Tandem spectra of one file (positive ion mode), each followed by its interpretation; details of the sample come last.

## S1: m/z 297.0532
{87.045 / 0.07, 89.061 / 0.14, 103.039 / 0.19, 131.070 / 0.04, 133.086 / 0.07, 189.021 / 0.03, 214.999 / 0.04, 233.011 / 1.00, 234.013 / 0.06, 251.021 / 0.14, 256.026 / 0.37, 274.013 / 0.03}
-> Low-mass fragments fit 103.039 C4H7O3+. Formula: undetermined. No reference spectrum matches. It comes off at 1.7 min.

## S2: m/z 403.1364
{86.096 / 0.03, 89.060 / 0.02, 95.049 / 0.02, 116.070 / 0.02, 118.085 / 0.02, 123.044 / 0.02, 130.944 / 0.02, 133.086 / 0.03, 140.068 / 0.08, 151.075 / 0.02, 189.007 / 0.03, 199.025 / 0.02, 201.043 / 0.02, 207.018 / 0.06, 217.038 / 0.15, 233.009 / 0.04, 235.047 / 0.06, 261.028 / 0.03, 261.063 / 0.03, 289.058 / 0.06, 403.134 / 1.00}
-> Low-mass fragments fit 133.086 C6H13O3+, 123.044 C7H7O2+, 95.049 C6H7O+, 89.060 C4H9O2+, 86.096 C5H12N+. Possible markers: 133.086 (polyethylene glycol unit), 89.060 (polyethylene glycol unit), 86.096 (leucine or isoleucine immonium). Formula: undetermined. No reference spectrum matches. It comes off at 1.7 min.

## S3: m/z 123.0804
{53.039 / 0.03, 56.965 / 0.06, 67.054 / 0.13 C5H7+ (loss of C3H4O), 79.018 / 0.25 C5H3O+ (loss of C3H8), 79.054 / 0.08 C6H7+ (loss of C2H4O), 80.049 / 0.07, 81.070 / 0.17 C6H9+ (loss of C2H2O), 88.023 / 0.17, 93.070 / 0.05 C7H9+ (loss of CH2O), 95.049 / 1.00 C6H7O+ (loss of C2H4), 95.085 / 0.23 C7H11+ (loss of CO), 96.044 / 0.10, 96.052 / 0.05, 123.080 / 0.50 C8H11O+ (precursor)}
-> Likely formula C8H10O ([M+H]+, ion C8H11O+). Estimated probability 0.85. It comes off at 1.7 min.

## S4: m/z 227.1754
{71.049 / 0.10 C4H7O+, 81.070 / 0.09 C6H9+, 93.070 / 0.09 C7H9+, 95.086 / 0.09 C7H11+, 99.044 / 0.11 C5H7O2+, 100.112 / 0.86 C6H14N+, 107.085 / 0.10 C8H11+, 109.065 / 0.09 C7H9O+, 109.101 / 0.21 C8H13+, 121.101 / 0.09 C9H13+, 123.081 / 0.14 C8H11O+, 125.096 / 0.22 C8H13O+, 127.112 / 0.09 C8H15O+, 139.075 / 0.09 C8H11O2+ (loss of C4H12N2), 149.096 / 0.10 C10H13O+ (loss of C2H10N2O), 151.112 / 0.11 C10H15O+ (loss of C2H8N2O), 163.940 / 0.15, 167.070 / 0.54, 167.106 / 0.09 C10H15O2+ (loss of C2H8N2), 177.054 / 0.09, 178.062 / 0.12, 181.085 / 0.09, 181.951 / 0.13, 191.107 / 0.09, 209.080 / 0.25, 209.116 / 0.09, 209.165 / 0.22 C12H21N2O+ (loss of H2O), 227.176 / 1.00 C12H23N2O2+ (precursor)}
-> The ion is C12H23N2O2+. A better scan would help confirm this. Estimated probability 0.93. It comes off at 1.7 min.

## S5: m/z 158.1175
{55.055 / 0.14 C4H7+, 55.935 / 0.10, 56.050 / 0.15 C3H6N+, 69.070 / 0.11 C5H9+ (loss of C3H7NO2), 71.049 / 0.09 C4H7O+ (loss of C4H9NO), 81.070 / 0.14 C6H9+ (loss of C2H7NO2), 93.070 / 0.06 C7H9+ (loss of CH7NO2), 95.086 / 0.99 C7H11+ (loss of CH5NO2), 97.008 / 0.22, 97.065 / 0.35 C6H9O+ (loss of C2H7NO), 97.101 / 0.38 C7H13+ (loss of CH3NO2), 106.992 / 0.27, 111.080 / 0.10 C7H11O+ (loss of CH5NO), 112.076 / 0.07 C6H10NO+ (loss of C2H6O), 112.112 / 0.11 C7H14N+ (loss of CH2O2), 113.060 / 0.14 C6H9O2+ (loss of C2H7N), 117.960 / 0.08, 122.096 / 0.10 C8H12N+ (loss of 2 H2O), 123.080 / 0.20 C8H11O+ (loss of H2O + NH3), 125.003 / 1.00, 128.951 / 0.11, 135.945 / 0.06, 139.075 / 0.07, 140.107 / 0.83 C8H14NO+ (loss of H2O), 141.091 / 0.21 C8H13O2+ (loss of NH3), 146.961 / 0.12, 153.956 / 0.07, 158.117 / 0.40 C8H16NO2+ (precursor)}
-> The ion is C8H16NO2+. Estimated probability 0.99. It comes off at 1.7 min.

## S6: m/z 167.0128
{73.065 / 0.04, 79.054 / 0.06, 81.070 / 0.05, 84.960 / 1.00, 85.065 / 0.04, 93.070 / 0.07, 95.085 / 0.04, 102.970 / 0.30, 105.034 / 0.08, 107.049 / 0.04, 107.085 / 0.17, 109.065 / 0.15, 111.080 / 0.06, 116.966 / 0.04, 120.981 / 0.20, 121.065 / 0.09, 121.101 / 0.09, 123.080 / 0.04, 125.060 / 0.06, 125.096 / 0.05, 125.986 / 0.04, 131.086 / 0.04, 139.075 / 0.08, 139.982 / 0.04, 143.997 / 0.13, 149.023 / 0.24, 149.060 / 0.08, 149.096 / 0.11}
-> Reads as inorganic or metal-containing ion. A better scan would help confirm this. Estimated probability 0.78. It comes off at 1.7 min.

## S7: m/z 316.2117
{62.060 / 0.05 C2H8NO+, 81.070 / 0.05 C6H9+, 87.044 / 0.08 C4H7O2+, 102.091 / 1.00 C5H12NO+, 115.039 / 0.04, 123.117 / 0.22 C9H15+, 128.107 / 0.04, 149.060 / 0.16 C9H9O2+, 150.063 / 0.13, 194.057 / 0.03, 197.081 / 0.04, 209.081 / 0.03, 316.212 / 0.73 C16H30NO5+ (precursor)}
-> Likely formula C16H29NO5 ([M+H]+, ion C16H30NO5+). Likely class: Fatty Acyls. Estimated probability 0.87. It comes off at 1.7 min.
Possible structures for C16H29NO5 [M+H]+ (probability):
COC(=O)CCC(=O)OCCN1C(C)(C)CC(O)CC1(C)C: 19%
COC(=O)CCC(=O)OC1CC(C)(C)N(CCO)C(C)(C)C1 (in silico): 6%
none of these: 75%

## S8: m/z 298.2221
{59.049 / 0.19 C3H7O+, 81.070 / 0.12 C6H9+, 87.044 / 0.44 C4H7O2+, 89.060 / 0.65 C4H9O2+, 95.086 / 0.10 C7H11+, 103.039 / 0.18 C4H7O3+, 103.076 / 0.20 C5H11O2+, 133.086 / 0.33 C6H13O3+, 147.101 / 0.17 C7H15O3+, 177.113 / 0.14, 194.058 / 0.25, 195.123 / 0.19 C8H19O5+, 209.081 / 0.11, 215.059 / 0.39, 233.011 / 0.22, 233.069 / 0.26, 234.013 / 0.43, 235.012 / 0.12, 251.092 / 0.12, 253.164 / 1.00 C11H25O6+ (loss of C2H7N), 256.263 / 0.25, 257.032 / 0.21, 257.082 / 0.14, 263.091 / 0.17, 275.021 / 0.11, 281.026 / 0.32, 281.137 / 0.31, 298.223 / 0.19 C13H32NO6+ (precursor)}
-> Best ion formula, uncertain: C13H32NO6+. Estimated probability 0.56. It comes off at 1.8 min.

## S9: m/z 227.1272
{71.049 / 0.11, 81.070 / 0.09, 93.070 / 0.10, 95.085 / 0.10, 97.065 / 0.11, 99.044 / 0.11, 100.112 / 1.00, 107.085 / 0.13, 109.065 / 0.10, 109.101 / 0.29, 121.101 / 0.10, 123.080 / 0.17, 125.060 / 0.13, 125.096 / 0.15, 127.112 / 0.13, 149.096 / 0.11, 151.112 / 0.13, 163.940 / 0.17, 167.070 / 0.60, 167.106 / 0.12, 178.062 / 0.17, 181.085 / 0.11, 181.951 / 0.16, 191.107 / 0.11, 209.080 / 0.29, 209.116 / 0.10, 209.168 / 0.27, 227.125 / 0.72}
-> Neutral losses: 2 H2O to 191.107, C2H6O to 181.085, C2H4O2 to 167.106, C5H8O4 to 95.085. Low-mass fragments fit 151.112 C10H15O+, 149.096 C10H13O+, 127.112 C8H15O+, 125.096 C8H13O+, 125.060 C7H9O2+, 123.080 C8H11O+, 121.101 C9H13+, 109.101 C8H13+, 109.065 C7H9O+, 107.085 C8H11+, 99.044 C5H7O2+, 97.065 C6H9O+, 95.085 C7H11+, 93.070 C7H9+, 81.070 C6H9+, 71.049 C4H7O+. Formula: undetermined. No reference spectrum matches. It comes off at 1.8 min.

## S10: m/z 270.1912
{57.070 / 0.23 C4H9+, 59.049 / 0.71 C3H7O+, 67.054 / 0.19 C5H7+, 69.070 / 0.23 C5H9+, 71.085 / 0.18 C5H11+, 81.070 / 0.39 C6H9+, 83.085 / 0.24 C6H11+, 85.065 / 0.18 C5H9O+, 89.060 / 1.00 C4H9O2+, 93.070 / 0.23 C7H9+, 95.086 / 0.37 C7H11+, 99.044 / 0.29 C5H7O2+, 103.075 / 0.97 C5H11O2+ (piece *CCOCCOC), 107.085 / 0.19 C8H11+, 109.065 / 0.19 C7H9O+, 109.101 / 0.23 C8H13+, 121.101 / 0.19 C9H13+, 123.080 / 0.24 C8H11O+, 125.059 / 0.20 C7H9O2+, 133.086 / 0.59 C6H13O3+, 147.101 / 0.34 C7H15O3+ (piece *CCOCCOCCOC), 197.103 / 0.19, 207.101 / 0.17, 209.116 / 0.18, 228.232 / 0.16, 251.126 / 0.28, 251.200 / 0.16, 253.164 / 1.00 C11H25O6+ (loss of NH3)}
-> Likely 2,5,8,11,14-Pentaoxahexadecan-16-ol, COCCOCCOCCOCCOCCO (C11H24O6, [M+NH4]+). Likely class: Organooxygen compounds. Estimated probability 0.85. It comes off at 1.8 min.
Possible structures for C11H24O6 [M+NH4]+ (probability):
2,5,8,11,14-Pentaoxahexadecan-16-ol, COCCOCCOCCOCCOCCO: 85%
none of these: 15%

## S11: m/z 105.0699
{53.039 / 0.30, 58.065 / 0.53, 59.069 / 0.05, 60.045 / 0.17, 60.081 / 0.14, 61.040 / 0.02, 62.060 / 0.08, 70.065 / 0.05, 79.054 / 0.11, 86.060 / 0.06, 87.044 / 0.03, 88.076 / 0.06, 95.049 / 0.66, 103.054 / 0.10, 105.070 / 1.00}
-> Best ion formula, uncertain: C8H9+. A better scan would help confirm this. It comes off at 1.8 min.

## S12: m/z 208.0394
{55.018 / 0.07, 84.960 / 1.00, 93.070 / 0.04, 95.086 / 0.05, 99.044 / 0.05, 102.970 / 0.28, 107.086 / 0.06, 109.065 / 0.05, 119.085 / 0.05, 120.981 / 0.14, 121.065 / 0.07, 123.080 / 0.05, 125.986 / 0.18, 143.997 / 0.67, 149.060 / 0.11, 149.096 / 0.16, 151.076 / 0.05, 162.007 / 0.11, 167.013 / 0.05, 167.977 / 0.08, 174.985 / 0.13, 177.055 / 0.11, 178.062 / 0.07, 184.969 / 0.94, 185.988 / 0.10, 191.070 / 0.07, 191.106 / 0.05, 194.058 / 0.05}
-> Low-mass fragments fit 55.018 C3H3O+. Formula: undetermined. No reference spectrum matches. It comes off at 1.8 min.

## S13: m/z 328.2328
{87.044 / 0.04 C4H7O2+, 89.060 / 1.00 C4H9O2+, 90.063 / 0.06, 103.039 / 0.10 C4H7O3+, 107.070 / 0.03, 133.086 / 0.58 C6H13O3+, 134.089 / 0.05, 177.112 / 0.14 C8H17O4+, 264.871 / 0.04, 282.884 / 0.03, 283.175 / 0.32 C12H27O7+ (loss of C2H7N)}
-> Tentatively CCOCCOCCOCCOCCOCCOCCO (C14H30O7, [M+NH4]+). Likely class: Organooxygen compounds. Estimated probability 0.61. It comes off at 1.8 min.
Possible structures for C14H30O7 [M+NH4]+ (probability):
CCOCCOCCOCCOCCOCCOCCO: 61%
none of these: 39%

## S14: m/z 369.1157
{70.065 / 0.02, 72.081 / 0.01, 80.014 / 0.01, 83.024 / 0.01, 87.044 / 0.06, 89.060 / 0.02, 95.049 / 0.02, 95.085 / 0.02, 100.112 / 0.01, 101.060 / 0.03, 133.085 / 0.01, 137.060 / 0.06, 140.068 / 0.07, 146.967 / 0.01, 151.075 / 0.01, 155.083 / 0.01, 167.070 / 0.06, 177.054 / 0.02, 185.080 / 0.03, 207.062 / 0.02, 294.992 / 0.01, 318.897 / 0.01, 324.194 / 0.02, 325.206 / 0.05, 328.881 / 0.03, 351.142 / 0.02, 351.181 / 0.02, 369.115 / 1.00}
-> Neutral losses: C6H10O5 to 207.062. Low-mass fragments fit 101.060 C5H9O2+, 100.112 C6H14N+, 95.085 C7H11+, 89.060 C4H9O2+, 87.044 C4H7O2+, 83.024 C3H3N2O+, 72.081 C4H10N+, 70.065 C4H8N+. Possible markers: 89.060 (polyethylene glycol unit), 70.065 (proline immonium). Formula: undetermined. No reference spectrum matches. It comes off at 1.8 min.

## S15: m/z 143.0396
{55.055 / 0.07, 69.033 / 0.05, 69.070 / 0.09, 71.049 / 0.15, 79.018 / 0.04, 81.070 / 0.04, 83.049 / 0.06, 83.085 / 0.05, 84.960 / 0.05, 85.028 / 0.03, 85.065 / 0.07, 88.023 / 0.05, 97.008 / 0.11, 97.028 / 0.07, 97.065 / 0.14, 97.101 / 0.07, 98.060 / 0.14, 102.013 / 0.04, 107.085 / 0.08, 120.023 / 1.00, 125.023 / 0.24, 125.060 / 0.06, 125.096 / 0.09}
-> Low-mass fragments fit 98.060 C5H8NO+, 97.065 C6H9O+, 83.049 C5H7O+, 71.049 C4H7O+, 69.070 C5H9+. Formula: undetermined. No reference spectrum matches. It comes off at 1.9 min.

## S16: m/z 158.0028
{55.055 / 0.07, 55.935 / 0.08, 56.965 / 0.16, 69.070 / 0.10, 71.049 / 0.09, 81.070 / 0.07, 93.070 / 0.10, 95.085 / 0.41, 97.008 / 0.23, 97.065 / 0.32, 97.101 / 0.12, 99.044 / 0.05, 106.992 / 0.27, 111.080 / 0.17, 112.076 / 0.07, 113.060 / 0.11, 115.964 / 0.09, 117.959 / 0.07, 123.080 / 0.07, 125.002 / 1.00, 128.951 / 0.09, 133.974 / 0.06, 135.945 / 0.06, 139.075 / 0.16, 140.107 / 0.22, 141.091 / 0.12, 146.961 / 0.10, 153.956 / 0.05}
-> Formula: undetermined. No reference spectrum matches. It comes off at 1.9 min.

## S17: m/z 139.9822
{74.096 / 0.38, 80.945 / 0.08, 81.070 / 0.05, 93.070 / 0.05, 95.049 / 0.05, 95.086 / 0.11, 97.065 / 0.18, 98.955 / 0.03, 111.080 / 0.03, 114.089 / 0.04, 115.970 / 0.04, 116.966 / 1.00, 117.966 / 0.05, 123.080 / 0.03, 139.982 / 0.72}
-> Formula: undetermined. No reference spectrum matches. It comes off at 1.9 min.

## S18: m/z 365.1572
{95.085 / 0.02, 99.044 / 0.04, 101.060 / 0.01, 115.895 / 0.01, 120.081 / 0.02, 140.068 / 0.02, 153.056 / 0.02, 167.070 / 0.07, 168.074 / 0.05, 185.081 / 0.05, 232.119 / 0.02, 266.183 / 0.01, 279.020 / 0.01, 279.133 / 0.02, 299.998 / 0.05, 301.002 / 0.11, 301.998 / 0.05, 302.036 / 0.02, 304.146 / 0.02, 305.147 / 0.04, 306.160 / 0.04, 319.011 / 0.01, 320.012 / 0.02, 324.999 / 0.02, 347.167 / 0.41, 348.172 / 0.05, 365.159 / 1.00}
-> Best ion formula, uncertain: C14H30KO8+. This ion alone may not settle the call. It comes off at 1.9 min.

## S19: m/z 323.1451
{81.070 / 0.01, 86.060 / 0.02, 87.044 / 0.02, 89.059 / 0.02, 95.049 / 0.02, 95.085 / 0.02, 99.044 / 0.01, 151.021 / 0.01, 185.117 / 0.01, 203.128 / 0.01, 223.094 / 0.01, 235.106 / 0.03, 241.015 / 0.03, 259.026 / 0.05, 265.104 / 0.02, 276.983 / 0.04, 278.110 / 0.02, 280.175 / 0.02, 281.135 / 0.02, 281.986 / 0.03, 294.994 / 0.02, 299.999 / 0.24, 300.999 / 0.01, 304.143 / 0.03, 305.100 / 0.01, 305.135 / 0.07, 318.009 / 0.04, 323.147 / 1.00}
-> Likely formula C15H24O6 ([M+Na]+, ion C15H24NaO6+). It comes off at 1.9 min.

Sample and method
Instrument: Q Exactive
Preparation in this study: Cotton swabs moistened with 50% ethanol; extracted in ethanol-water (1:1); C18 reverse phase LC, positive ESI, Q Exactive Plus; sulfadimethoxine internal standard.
Run type: pooled QC
Method: C18 positive ESI Q Exactive Plus
Dataset: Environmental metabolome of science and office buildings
